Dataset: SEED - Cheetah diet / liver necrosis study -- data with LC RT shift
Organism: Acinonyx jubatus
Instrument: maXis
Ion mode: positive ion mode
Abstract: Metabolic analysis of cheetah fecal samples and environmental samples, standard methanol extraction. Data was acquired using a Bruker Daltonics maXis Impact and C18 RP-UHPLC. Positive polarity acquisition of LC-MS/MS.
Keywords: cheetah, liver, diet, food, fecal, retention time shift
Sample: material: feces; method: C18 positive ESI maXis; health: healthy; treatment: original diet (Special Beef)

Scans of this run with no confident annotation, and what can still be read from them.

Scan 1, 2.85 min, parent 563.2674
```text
85.0280:14 [C4H5O2+]
115.0394:13 [C5H7O3+]
127.0393:12 [C6H7O3+]
129.1036:9
133.0488:36 [C5H9O4+]
145.0502:9
160.0428:9
201.0883:9 [C9H9N6+]
216.0997:15
231.1348:46
232.1353:13
326.1700:11 [C15H24N3O5+]
344.1811:100 [C15H26N3O6+]
345.1415:17
345.1842:53
346.1883:12
476.2259:52
477.2292:33 [C18H33N6O9+ loss of C4H6O2]
478.2329:11
559.3066:19
560.3116:18
561.3120:9
```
Likely formula C22H38N6O11 ([M+H]+, ion C22H39N6O11+). This scan alone may not settle the call. Estimated probability 0.92.
Possible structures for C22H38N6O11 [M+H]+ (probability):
- 0.12 CCC(C)C(NC(=O)C(CCC(=O)O)NC(=O)C(CCC(N)=O)NC(=O)C(N)CO)C(=O)NC(CO)C(=O)O (in silico)
- 0.88 something else

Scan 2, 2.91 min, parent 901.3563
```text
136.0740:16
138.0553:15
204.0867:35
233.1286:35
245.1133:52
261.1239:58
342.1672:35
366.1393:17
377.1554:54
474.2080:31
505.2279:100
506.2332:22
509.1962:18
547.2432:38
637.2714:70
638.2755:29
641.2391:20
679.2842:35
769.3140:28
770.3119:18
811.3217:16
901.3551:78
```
Losses from the precursor: C5H8O4 to 769.3140. Fragments with one fitting formula: 138.0553 C7H8NO2+.

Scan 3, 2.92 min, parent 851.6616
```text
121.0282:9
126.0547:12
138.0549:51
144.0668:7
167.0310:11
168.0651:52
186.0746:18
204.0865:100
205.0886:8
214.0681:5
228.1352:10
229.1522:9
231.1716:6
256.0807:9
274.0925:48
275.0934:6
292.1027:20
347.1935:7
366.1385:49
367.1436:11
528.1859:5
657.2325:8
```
Fragments with one fitting formula: 138.0549 C7H8NO2+, 126.0547 C6H8NO2+.

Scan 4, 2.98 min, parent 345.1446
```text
72.0822:5
86.0959:3
91.0529:18
102.0540:3
110.0724:3
118.0622:4
119.0483:14 [C8H7O+]
129.1033:6
132.1045:3
136.0750:100 [C8H10NO+]
137.0780:7
138.0915:4
143.1185:4
155.0851:3
156.1013:3
162.0563:3
165.0559:7
173.1265:4
180.0441:4
183.1130:9 [C9H15N2O2+ loss of C9H6O3]
201.1235:3
213.0979:4
```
Likely Tyr-Tyr, NC(Cc1ccc(O)cc1)C(=O)NC(Cc1ccc(O)cc1)C(=O)O or a close isomer (C18H20N2O5, [M+H]+). Estimated probability 0.83.
Possible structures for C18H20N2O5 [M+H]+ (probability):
- 0.43 Tyr-Tyr, NC(Cc1ccc(O)cc1)C(=O)NC(Cc1ccc(O)cc1)C(=O)O
- 0.57 something else

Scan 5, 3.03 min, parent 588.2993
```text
169.0604:8 [C7H9N2O3+]
173.0927:14 [C7H13N2O3+]
186.0866:55 [C7H12N3O3+]
187.0902:6
187.1073:9 [C8H15N2O3+]
217.1187:69
218.1273:7
237.1016:6 [C15H13N2O+]
238.0829:9
245.0826:6
255.1097:100
256.1112:16
257.1144:5
273.1195:24 [C10H17N4O5+]
274.1216:6
309.1552:9
316.1161:10
326.1831:16
336.1619:6 [C10H22N7O6+]
337.1474:8
344.1883:5 [C9H26N7O7+]
354.1797:21 [C17H26N2O6+•]
```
Likely formula C24H41N7O10 ([M+H]+, ion C24H42N7O10+). This scan alone may not settle the call. Estimated probability 0.70.

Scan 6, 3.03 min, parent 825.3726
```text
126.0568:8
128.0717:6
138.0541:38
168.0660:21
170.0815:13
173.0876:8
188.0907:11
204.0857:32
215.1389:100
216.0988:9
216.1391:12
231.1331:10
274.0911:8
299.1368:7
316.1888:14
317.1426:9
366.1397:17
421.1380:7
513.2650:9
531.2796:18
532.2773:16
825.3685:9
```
Fragments with one fitting formula: 170.0815 C8H12NO3+, 168.0660 C8H10NO3+.

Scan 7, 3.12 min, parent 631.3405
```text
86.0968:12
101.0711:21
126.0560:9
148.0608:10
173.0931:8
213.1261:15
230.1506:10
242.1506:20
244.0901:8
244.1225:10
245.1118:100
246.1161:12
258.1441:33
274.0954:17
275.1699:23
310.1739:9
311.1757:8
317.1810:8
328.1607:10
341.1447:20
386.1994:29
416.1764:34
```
Fragments with one fitting formula: 101.0711 C4H9N2O+, 86.0968 C5H12N+.

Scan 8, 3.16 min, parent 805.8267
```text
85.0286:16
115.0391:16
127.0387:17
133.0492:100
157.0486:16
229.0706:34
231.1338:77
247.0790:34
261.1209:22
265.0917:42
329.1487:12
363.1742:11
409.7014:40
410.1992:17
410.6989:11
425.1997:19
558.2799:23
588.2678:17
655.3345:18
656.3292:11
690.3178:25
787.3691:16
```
Fragments with one fitting formula: 127.0387 C6H7O3+, 115.0391 C5H7O3+, 85.0286 C4H5O2+.
